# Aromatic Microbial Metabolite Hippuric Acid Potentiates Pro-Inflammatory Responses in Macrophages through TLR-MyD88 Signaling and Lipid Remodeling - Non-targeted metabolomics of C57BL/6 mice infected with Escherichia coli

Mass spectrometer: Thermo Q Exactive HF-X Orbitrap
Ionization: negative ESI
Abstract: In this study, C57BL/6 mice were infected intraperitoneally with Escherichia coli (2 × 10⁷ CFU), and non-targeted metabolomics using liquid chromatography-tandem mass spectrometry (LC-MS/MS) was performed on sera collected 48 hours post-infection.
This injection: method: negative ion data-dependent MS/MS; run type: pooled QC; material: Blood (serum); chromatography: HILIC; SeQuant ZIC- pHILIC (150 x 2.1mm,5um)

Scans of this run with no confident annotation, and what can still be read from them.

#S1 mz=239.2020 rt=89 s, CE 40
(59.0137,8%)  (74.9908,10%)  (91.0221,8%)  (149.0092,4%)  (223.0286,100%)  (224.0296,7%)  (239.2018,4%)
Ion C15H27O2-, likely [M-H]- of C15H28O2; structure open. Much of the strong signal is not assigned to this ion. The spectrum may be mixed.

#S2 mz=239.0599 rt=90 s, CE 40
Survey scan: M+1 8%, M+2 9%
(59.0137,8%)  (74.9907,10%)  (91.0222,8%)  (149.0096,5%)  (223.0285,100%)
Tentative formulas, best first: C8H15O6S-, score 0.84. Top candidate: [M-H]- of C8H16O6S. Under C8H15O6S-: fragment formulas: 223.0285 C7H11O6S-, 149.0096 C4H5O6-, 91.0222 C3H7OS-, 74.9907 C2H3OS-, 59.0137 C2H3O2-.

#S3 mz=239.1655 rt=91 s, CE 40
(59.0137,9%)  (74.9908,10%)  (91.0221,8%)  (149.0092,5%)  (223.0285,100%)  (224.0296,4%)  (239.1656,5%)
The ion is C14H23O3-. This ion alone may not settle the call. Much of the strong signal is not assigned to this ion. The spectrum may be mixed.

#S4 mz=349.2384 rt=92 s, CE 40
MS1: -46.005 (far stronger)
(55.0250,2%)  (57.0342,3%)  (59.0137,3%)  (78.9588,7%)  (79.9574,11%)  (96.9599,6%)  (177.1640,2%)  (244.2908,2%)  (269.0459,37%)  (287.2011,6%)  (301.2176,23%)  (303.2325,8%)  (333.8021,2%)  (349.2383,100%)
Ion formula probably C21H33O4-.

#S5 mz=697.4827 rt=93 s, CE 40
(59.0137,16%) [C2H3O2-]  (60.9931,4%) [CHO3-]  (78.9590,15%) [O3P-]  (122.9853,4%) [C2H4O4P-]  (205.1593,4%) [C14H21O-]  (255.2331,39%) [C16H31O2-]  (277.1810,20%) [C17H25O3-]  (278.1846,23%)  (279.1885,8%)  (279.2331,100%) [C18H31O2-]  (281.2488,7%) [C18H33O2-]  (417.2394,6%)  (418.2446,9%)  (419.2452,8%)  (697.4821,19%) [precursor]
Tentatively the lipid PA 36:3 (C39H71O8P, [M-H]-). Confidence 0.53. The spectrum may be mixed.

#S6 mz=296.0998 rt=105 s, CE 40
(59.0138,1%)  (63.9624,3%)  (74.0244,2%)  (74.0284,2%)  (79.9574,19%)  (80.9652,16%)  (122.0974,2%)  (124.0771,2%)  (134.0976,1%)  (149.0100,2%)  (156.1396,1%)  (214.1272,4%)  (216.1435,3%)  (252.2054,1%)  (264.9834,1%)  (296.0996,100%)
Neutral losses: SO3 to 216.1435. Tentative formulas, best first: C11H22NO4S2-, score 0.84. Top candidate: [M-H]- of C11H23NO4S2. Under C11H22NO4S2-: main product ions: 216.1435 C11H22NOS-, 214.1272 C11H20NOS-, 156.1396 C9H18NO-, 149.0100 C5H9OS2-, 134.0976 C9H12N-, 124.0771 C7H10NO-, 122.0974 C8H12N-, 80.9652 HO3S-, 74.0244 C2H4NO2-, 59.0138 C2H3O2-.

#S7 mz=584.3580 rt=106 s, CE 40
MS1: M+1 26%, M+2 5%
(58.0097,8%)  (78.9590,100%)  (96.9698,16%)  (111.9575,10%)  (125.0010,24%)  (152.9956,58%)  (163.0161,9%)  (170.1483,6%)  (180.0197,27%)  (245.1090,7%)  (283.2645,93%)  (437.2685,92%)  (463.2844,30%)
Tentative formulas, best first: C27H55NO10P-, score 0.58. Under C27H55NO10P-: fragments: 463.2844 C23H44O7P-, 437.2685 C21H42O7P-, 283.2645 C18H35O2-, 163.0161 C5H8O4P-, 152.9956 C3H6O5P-, 125.0010 C2H6O4P-, 96.9698 H2O4P-, 78.9590 O3P-.

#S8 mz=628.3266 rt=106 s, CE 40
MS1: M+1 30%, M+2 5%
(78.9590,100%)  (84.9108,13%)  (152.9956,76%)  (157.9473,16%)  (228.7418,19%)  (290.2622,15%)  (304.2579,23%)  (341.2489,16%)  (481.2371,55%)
Tentative formulas, best first: C31H51NO10P-, score 0.82. Top candidate: [M-H]- of C31H52NO10P. Under C31H51NO10P-: assigned ions: 481.2371 C25H38O7P-, 341.2489 C23H33O2-, 152.9956 C3H6O5P-, 78.9590 O3P-.

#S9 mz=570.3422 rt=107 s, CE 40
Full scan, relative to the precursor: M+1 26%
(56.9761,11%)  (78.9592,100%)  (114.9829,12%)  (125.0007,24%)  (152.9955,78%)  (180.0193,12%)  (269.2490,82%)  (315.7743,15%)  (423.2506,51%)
Tentative formulas, best first: C26H53NO10P-, score 0.81. Under C26H53NO10P-: main product ions: 423.2506 C20H40O7P-, 269.2490 C17H33O2-, 152.9955 C3H6O5P-, 125.0007 C2H6O4P-, 78.9592 O3P-.

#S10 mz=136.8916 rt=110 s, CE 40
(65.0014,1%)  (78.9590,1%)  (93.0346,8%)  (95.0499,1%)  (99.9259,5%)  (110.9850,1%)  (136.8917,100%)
No confident match or formula.

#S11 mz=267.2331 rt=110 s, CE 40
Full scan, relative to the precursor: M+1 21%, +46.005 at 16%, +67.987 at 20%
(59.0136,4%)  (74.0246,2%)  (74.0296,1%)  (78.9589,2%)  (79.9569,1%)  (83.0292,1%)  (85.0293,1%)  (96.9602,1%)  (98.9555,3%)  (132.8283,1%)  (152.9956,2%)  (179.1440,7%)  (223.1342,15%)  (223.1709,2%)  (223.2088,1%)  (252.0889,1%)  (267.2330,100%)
Ion formula probably C17H31O2-.

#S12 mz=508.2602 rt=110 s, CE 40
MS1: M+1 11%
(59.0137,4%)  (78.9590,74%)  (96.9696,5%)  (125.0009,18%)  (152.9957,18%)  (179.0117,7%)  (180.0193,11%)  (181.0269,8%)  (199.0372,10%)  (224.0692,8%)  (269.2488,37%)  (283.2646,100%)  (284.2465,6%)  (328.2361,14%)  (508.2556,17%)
Tentative formulas, best first: C23H44NO7P2-, score 0.80. Top candidate: [M-H]- of C23H45NO7P2. Under C23H44NO7P2-: fragments: 283.2646 C18H35O2-, 269.2488 C17H33O2-, 180.0193 CH12NO5P2-, 125.0009 C2H6O4P-, 96.9696 H2O4P-, 78.9590 O3P-, 59.0137 C2H3O2-.

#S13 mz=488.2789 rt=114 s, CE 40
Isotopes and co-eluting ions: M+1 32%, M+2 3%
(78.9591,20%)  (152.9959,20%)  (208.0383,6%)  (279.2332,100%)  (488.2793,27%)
Tentative formulas, best first: C24H43NO7P-, score 0.87. Top candidate: [M-H]- of C24H44NO7P. Under C24H43NO7P-: peaks explained: 279.2332 C18H31O2-, 208.0383 C6H11NO5P-, 152.9959 C3H6O5P-, 78.9591 O3P-.

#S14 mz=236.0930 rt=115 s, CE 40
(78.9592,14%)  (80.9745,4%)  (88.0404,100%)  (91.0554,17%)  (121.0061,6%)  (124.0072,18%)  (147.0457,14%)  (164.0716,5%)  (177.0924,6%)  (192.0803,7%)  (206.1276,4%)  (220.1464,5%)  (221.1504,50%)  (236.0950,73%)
No annotation.

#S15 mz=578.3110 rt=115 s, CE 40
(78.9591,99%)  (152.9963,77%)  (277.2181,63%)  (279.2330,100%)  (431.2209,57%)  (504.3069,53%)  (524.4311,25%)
Tentative formulas, best first: C27H49NO10P-, score 0.49.

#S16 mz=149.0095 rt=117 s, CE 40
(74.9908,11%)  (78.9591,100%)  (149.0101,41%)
Reads as inorganic or metal-containing ion. Confidence 0.80. The spectrum may be mixed.

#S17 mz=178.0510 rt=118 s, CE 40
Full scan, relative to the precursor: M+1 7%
(118.0298,5%) [C7H4NO-]  (134.0612,100%) [C8H8NO-]  (178.0511,81%) [precursor]
[M-H]- of C9H9NO3; best candidate, uncertain: Hippuric acid, O=C(O)CNC(=O)c1ccccc1. Confidence 0.68.
Ranked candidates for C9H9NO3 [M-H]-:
  Hippuric acid, O=C(O)CNC(=O)c1ccccc1: 68%
  other: 32%

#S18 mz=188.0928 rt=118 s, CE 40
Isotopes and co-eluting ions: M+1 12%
(59.0136,4%) [C2H3O2-]  (73.0295,14%) [C3H5O2-]  (74.0248,13%) [C2H4NO2-]  (79.9573,26%)  (80.9650,5%)  (99.9258,13%)  (102.0560,100%) [C4H8NO2-]  (107.0504,13%) [C7H7O-]  (108.0536,78%)  (109.0295,83%) [C6H5O2-]  (114.0558,6%) [C5H8NO2-]  (116.0715,5%) [C5H10NO2-]  (143.9153,9%)  (144.0455,12%)  (144.1029,8%) [C7H14NO2-]  (188.0926,40%) [precursor]
Ion C8H14NO4-, likely [M-H]- of C8H15NO4; structure open. Class: Carboxylic acids and derivatives. Confidence 0.75.

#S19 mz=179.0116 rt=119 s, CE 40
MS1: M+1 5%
(71.0137,8%) [C3H3O2-]  (78.9590,36%) [O3P-]  (90.9236,13%)  (108.9341,8%)  (134.9131,4%)  (135.0652,9%)  (149.0009,100%) [C4H6O4P-]  (179.0117,18%) [precursor]
Ion formula probably C5H8O5P-. Confidence 0.58.
Ranked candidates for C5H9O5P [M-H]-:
  O=P12OCC(CO)(CO1)CO2: 25%
  other: 75%

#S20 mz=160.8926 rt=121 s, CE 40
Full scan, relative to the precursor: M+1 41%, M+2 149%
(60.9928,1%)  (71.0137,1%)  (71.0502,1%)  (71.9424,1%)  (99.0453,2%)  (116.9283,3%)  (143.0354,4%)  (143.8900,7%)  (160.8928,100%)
Unknown.

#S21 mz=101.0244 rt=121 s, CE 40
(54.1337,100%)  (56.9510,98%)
The ion is C4H5O3-. A better scan would help confirm this. The spectrum may be mixed.

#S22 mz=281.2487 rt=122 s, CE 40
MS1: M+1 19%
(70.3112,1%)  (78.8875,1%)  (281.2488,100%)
Ion formula probably C18H33O2-. Possibly formed in the source.

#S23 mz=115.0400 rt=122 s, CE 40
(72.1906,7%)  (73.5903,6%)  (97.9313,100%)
The ion is C5H7O3-. A better scan would help confirm this. The spectrum may be mixed.

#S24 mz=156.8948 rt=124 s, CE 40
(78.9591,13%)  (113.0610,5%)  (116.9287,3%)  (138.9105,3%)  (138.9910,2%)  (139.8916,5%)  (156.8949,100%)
Reads as inorganic or metal-containing ion. Confidence 0.80. The spectrum may be mixed.

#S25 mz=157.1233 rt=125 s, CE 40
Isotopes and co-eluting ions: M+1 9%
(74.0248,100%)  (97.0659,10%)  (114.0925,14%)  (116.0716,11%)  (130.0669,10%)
Unassigned.
